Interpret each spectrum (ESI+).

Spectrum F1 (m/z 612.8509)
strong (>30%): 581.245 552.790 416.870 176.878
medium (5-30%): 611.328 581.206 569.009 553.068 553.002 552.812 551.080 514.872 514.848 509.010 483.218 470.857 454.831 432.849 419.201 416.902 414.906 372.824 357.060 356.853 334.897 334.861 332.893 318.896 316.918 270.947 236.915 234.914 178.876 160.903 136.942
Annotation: Likely inorganic or metal-containing ion. Retention time: 0.5 min.

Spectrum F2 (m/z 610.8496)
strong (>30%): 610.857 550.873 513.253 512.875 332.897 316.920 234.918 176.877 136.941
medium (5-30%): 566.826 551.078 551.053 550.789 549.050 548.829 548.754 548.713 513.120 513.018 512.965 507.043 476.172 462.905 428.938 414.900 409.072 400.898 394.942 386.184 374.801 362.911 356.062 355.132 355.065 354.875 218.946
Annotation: Likely inorganic or metal-containing ion. Retention time: 0.5 min.

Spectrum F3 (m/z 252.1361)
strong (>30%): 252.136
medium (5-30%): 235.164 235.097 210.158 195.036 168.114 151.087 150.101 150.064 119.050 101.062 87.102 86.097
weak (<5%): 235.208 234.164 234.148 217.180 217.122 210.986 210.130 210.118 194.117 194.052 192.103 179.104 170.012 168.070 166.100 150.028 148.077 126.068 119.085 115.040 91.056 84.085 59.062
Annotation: Ion formula probably C12H23KNO2+. This ion alone may not settle the call. Retention time: 0.5 min.

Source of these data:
Sample origin: Homo sapiens
Sample metadata: method: QTOF positive mode; material: white subcutaneous adipose tissue
Data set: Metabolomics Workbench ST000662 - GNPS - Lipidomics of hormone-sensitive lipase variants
